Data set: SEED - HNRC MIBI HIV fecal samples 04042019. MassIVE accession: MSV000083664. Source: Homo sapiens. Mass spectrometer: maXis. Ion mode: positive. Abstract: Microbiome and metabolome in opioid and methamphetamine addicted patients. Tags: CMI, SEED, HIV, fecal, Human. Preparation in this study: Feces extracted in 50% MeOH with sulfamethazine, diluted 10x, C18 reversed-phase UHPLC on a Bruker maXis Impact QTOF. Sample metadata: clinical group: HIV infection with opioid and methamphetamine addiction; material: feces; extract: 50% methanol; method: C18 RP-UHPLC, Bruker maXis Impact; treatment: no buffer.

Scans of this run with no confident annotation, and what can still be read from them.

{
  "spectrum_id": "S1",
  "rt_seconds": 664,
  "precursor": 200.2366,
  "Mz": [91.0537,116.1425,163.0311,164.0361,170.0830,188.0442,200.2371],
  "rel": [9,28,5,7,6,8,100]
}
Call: Ion formula C13H30N+; adduct and structure open.

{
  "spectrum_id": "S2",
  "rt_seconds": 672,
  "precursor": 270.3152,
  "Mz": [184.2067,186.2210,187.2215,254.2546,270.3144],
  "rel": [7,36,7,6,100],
  "label": ["","C12H28N+ (loss of C6H12)","","","C18H40N+ precursor"]
}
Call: Ion formula C18H40N+; adduct and structure open. Class: Organonitrogen compounds. A better scan would help confirm this.

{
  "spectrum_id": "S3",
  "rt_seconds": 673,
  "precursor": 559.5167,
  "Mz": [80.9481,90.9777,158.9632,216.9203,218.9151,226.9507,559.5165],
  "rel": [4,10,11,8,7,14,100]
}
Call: Likely inorganic or metal-containing ion.

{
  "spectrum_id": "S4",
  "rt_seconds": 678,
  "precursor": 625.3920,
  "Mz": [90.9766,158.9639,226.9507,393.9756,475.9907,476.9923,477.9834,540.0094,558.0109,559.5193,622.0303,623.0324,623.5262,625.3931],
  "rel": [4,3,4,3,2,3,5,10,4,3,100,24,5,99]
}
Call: Ion formula probably C32H58NaO10+. This ion alone may not settle the call. Much of the strong signal is not assigned to this ion.

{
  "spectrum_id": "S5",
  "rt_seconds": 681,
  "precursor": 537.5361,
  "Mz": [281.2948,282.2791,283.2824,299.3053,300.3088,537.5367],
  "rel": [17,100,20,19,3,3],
  "label": ["C18H37N2+","C18H36NO+","","C18H39N2O+","","C34H69N2O2+ precursor"]
}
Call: Tentatively N-[2-(hexadecanoylamino)ethyl]hexadecanamide, CCCCCCCCCCCCCCCC(=O)NCCNC(=O)CCCCCCCCCCCCCCC or a related isomer (C34H68N2O2, [M+H]+). Class: Fatty Acyls.
Candidates for C34H68N2O2 [M+H]+, with the chance of each: N-[2-(hexadecanoylamino)ethyl]hexadecanamide, CCCCCCCCCCCCCCCC(=O)NCCNC(=O)CCCCCCCCCCCCCCC: 0.68 | other: 0.32

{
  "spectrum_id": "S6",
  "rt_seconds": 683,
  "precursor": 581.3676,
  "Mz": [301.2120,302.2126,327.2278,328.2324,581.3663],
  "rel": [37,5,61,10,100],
  "label": ["C18H30NaO2+","","C20H32NaO2+","","C30H54NaO9+ precursor"]
}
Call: Ion formula probably C30H54NaO9+. This ion alone may not settle the call.

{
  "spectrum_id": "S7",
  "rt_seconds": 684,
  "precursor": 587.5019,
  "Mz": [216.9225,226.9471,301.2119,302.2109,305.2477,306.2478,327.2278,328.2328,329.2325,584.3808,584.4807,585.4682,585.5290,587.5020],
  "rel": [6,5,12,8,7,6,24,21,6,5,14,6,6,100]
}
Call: Ion formula probably C36H68NaO4+.

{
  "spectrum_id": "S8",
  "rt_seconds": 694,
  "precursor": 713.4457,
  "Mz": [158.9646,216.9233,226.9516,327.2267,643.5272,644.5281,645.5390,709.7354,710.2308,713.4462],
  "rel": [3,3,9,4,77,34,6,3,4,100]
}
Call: Ion formula probably C36H66NaO12+. This ion alone may not settle the call. Much of the strong signal is not assigned to this ion.

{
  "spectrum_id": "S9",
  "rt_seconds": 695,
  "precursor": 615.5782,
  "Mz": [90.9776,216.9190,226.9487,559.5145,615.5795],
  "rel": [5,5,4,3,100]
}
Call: Likely inorganic or metal-containing ion.

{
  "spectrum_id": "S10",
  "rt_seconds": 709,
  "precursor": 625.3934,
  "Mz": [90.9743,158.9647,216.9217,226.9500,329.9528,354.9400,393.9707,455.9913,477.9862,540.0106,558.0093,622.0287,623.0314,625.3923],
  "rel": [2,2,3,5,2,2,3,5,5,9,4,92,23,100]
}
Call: Ion formula probably C32H58NaO10+. This ion alone may not settle the call. Much of the strong signal is not assigned to this ion.

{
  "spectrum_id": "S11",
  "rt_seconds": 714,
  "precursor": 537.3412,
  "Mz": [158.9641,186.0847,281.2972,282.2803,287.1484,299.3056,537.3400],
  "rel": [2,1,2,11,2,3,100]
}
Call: Ion formula probably C30H49O8+. A better scan would help confirm this.

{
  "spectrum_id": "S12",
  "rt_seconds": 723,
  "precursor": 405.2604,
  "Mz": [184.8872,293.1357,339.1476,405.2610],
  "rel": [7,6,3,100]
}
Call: Ion formula probably C22H38NaO5+.

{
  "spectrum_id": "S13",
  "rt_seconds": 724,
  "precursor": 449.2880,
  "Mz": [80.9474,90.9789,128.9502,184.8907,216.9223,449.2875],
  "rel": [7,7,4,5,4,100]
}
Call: Ion formula probably C24H42NaO6+. This ion alone may not settle the call.

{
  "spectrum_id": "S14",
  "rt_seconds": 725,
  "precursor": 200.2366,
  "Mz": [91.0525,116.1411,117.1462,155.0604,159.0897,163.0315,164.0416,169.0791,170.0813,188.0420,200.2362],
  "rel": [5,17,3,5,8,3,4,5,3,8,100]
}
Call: Ion formula probably C13H30N+. A better scan would help confirm this.

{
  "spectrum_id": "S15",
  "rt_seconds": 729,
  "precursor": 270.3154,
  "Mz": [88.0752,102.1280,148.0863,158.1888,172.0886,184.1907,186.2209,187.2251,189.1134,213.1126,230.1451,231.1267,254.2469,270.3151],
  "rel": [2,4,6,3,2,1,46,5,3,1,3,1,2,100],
  "label": ["","C6H16N+","","C10H24N+","","","C12H28N+ (loss of C6H12)","","","","","","","C18H40N+ precursor"]
}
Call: Ion formula C18H40N+; adduct and structure open. Class: Organonitrogen compounds. A better scan would help confirm this.

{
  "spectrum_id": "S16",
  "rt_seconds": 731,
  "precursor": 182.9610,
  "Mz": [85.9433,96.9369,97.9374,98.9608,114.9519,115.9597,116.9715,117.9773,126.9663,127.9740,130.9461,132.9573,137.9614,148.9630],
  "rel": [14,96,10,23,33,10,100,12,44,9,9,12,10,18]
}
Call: Likely inorganic or metal-containing ion.

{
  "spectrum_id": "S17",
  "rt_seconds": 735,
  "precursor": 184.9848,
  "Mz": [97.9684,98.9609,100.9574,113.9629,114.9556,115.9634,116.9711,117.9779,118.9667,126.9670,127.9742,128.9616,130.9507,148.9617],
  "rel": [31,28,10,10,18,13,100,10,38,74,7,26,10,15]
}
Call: Likely inorganic or metal-containing ion.

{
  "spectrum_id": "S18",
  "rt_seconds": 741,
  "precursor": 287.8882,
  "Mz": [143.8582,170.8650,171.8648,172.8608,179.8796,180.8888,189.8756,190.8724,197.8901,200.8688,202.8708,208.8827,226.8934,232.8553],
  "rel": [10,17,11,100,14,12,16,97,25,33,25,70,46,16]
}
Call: Likely inorganic or metal-containing ion.

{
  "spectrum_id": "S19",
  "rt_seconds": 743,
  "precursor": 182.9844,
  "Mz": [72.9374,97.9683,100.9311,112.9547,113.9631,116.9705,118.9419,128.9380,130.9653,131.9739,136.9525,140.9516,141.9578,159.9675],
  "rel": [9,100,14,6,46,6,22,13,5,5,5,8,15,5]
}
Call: Likely inorganic or metal-containing ion.

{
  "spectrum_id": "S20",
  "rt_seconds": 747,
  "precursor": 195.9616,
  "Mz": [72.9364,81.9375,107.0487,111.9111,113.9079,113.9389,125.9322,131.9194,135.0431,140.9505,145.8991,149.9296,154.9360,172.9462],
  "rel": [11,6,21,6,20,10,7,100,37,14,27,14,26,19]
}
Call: Likely inorganic or metal-containing ion.
